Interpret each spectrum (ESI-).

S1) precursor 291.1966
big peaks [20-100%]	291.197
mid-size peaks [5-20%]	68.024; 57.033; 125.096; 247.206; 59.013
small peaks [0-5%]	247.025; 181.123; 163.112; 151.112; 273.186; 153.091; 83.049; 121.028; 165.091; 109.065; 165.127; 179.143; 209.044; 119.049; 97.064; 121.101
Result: Precursor loses H2O to 273.186, CO2 to 247.206. No formula scored well. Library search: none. CE 27.5.

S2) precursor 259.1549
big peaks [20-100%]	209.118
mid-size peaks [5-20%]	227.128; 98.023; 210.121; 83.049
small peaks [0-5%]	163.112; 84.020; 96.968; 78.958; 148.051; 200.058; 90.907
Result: Precursor loses CH4O to 227.128. Ranked ion formulas (unconfirmed): C13H23O5-, score 0.76. If right, neutral C13H24O5, [M-H]-. If C13H23O5-: main product ions: 227.128 C12H19O4-, 209.118 C12H17O3-. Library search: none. CE 27.5.

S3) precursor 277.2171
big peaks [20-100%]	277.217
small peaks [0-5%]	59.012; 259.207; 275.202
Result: Composition C18H29O2-; not identified further. CE 27.5.

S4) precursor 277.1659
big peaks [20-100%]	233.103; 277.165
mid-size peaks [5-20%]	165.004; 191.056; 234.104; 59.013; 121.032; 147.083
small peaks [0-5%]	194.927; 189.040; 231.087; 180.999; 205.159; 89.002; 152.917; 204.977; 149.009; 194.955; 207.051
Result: Ranked ion formulas (unconfirmed): C13H25O6-, score 0.45. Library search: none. CE 27.5.

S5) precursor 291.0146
big peaks [20-100%]	291.015 [C13H7O8- precursor]; 68.024; 245.009
mid-size peaks [5-20%]	217.014; 247.025 [C12H7O6- (CO2 lost)]; 273.004; 219.030 [C11H7O5- (C2O3 lost)]; 110.984; 191.034 [C10H7O4- (C3O4 lost)]; 78.958; 145.029 [C9H5O2-]; 173.023; 177.018; 201.019
small peaks [0-5%]	205.014; 189.018; 229.014; 163.039; 119.049; 147.044; 175.039 [C10H7O3-]; 161.023
Result: Composition C13H7O8-; not identified further. CE 27.5.

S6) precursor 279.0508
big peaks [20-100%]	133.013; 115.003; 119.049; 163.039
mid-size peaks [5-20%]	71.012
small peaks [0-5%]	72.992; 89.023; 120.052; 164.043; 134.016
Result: Tentative composition C13H11O7-. The call may need more than this one scan. CE 27.5.

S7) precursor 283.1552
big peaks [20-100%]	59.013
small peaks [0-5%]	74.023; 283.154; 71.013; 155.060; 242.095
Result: Likely formula C15H24O5 ([M-H]-, ion C15H23O5-). CE 27.5.

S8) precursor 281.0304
big peaks [20-100%]	249.004; 165.018 [C8H5O4-]; 267.014 [C11H7O8- (CH2 lost)]; 107.013; 217.985
mid-size peaks [5-20%]	216.977; 205.014; 160.987; 121.028; 221.009; 146.000; 59.012; 281.028 [C12H9O8- precursor]; 250.008; 218.992; 133.028; 175.003; 188.982
small peaks [0-5%]	177.018; 189.990; 65.002; 161.023
Result: Tentative composition C12H9O8-. CE 27.5.

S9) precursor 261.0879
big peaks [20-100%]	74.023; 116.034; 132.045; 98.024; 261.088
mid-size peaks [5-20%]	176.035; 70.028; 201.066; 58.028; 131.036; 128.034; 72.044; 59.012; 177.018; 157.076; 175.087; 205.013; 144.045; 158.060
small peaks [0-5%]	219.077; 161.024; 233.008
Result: Tentative composition C13H13N2O4-. The call may need more than this one scan. CE 27.5.

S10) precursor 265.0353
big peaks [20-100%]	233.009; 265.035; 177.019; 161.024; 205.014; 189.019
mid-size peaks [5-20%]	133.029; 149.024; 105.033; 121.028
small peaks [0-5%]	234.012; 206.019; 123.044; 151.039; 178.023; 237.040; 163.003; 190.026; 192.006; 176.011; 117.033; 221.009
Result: Precursor loses CH4O to 233.009, C2H4O2 to 205.014. No formula scored well. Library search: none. CE 27.5.

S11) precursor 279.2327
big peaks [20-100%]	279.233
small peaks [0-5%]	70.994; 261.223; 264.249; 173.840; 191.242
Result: Likely formula C18H32O2 ([M-H]-, ion C18H31O2-). CE 27.5.

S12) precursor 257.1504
big peaks [20-100%]	257.150 [C12H21N2O4- precursor]; 197.129 [C10H17N2O2- (C2H4O2 lost)]; 58.028; 215.139 [C10H19N2O3- (C2H2O lost)]; 171.149 [C9H19N2O- (C3H2O3 lost)]
mid-size peaks [5-20%]	213.160 [C11H21N2O2- (CO2 lost)]; 84.044; 128.034; 128.107
small peaks [0-5%]	154.123 [C9H16NO-]; 74.023; 82.029; 216.143; 198.131; 169.134; 136.075; 141.102; 172.153; 167.118; 214.164; 126.055; 59.012
Result: Tentative composition C12H21N2O4-. The call may need more than this one scan. CE 27.5.

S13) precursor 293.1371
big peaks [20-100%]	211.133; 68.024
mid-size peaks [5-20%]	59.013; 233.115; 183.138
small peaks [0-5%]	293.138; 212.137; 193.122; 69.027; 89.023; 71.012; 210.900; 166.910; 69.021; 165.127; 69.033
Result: Precursor loses C2H4O2 to 233.115. No formula scored well. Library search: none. CE 27.5.

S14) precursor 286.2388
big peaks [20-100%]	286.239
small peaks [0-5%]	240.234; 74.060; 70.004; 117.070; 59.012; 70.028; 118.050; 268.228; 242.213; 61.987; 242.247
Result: Precursor loses H2O to 268.228, CH2O2 to 240.234. No formula scored well. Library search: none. CE 27.5.

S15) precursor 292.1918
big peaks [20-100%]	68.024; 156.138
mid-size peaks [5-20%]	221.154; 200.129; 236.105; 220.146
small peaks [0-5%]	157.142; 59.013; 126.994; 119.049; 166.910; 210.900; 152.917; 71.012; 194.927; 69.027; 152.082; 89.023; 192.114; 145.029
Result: Tentatively Nonivamide, CCCCCCCCC(=O)NCc1ccc(O)c(OC)c1 (C17H27NO3, [M-H]-). Some main peaks are unassigned, so the spectrum may be mixed. CE 27.5.

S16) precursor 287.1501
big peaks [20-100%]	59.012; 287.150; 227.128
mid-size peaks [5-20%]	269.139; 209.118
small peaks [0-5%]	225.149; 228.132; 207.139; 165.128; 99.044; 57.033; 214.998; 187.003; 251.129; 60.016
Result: Precursor loses H2O to 269.139, C2H4O2 to 227.128. No formula scored well. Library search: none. CE 27.5.

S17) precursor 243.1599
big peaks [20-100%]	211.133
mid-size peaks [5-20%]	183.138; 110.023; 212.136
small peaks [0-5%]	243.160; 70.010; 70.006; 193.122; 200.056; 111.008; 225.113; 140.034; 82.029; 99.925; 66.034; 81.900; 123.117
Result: Precursor loses CH4O to 211.133. Ranked ion formulas (unconfirmed): C13H23O4-, score 0.31. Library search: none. CE 27.5.

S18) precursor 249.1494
big peaks [20-100%]	249.149 [C15H21O3- precursor]; 69.033; 231.139 [C15H19O2- (H2O lost)]
mid-size peaks [5-20%]	221.154 [C14H21O2- (CO lost)]; 205.159 [C14H21O- (CO2 lost)]; 59.012; 205.123 [C13H17O2- (C2H4O lost)]; 193.123 [C12H17O2- (C3H4O lost)]; 187.148 [C14H19- (CH2O3 lost)]
small peaks [0-5%]	232.143; 95.049; 111.080; 167.107; 83.049; 149.023; 149.133 [C11H17-]; 207.968; 161.133 [C12H17- (C3H4O3 lost)]; 165.956; 171.101; 97.065; 111.008
Result: Tentative composition C15H21O3-. The call may need more than this one scan. CE 27.5.

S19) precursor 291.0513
big peaks [20-100%]	291.051 [C14H11O7- precursor]
mid-size peaks [5-20%]	191.034 [C10H7O4-]; 247.024 [C12H7O6- (C2H4O lost)]; 235.024 [C11H7O6- (C3H4O lost)]; 194.021 [C9H6O5-•]; 173.023; 68.024
small peaks [0-5%]	193.014 [C9H5O5- (C5H6O2 lost)]; 221.009; 205.013; 219.029 [C11H7O5- (C3H4O2 lost)]; 248.032; 161.024 [C9H5O3-]; 190.026 [C10H6O4-•]; 231.029 [C12H7O5- (C2H4O2 lost)]; 217.014; 230.994; 145.029; 166.026 [C8H6O4-•]; 175.039 [C10H7O3-]; 232.037; 214.026
Result: Tentative composition C14H11O7-. CE 27.5.

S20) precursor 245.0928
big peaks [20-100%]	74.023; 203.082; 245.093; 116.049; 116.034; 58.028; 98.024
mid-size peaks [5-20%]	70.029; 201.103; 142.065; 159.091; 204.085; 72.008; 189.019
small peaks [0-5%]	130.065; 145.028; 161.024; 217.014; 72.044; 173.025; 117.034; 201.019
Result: Tentative composition C13H13N2O3-. The call may need more than this one scan. CE 27.5.

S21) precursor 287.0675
big peaks [20-100%]	287.067 [C14H11N2O5- precursor]; 215.046 [C11H7N2O3- (C3H4O2 lost)]
mid-size peaks [5-20%]	183.055; 243.078 [C13H11N2O3- (CO2 lost)]; 173.035 [C9H5N2O2-]
small peaks [0-5%]	216.047; 125.023; 131.037; 158.060; 181.077 [C12H9N2-]; 225.066; 140.158
Result: Tentative composition C14H11N2O5-. CE 27.5.

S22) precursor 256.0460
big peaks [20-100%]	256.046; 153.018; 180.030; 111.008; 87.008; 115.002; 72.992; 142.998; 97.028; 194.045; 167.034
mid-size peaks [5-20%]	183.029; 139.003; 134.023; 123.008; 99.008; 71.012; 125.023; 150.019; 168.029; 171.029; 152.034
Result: Composition C10H10NO7-; not identified further. CE 27.5.
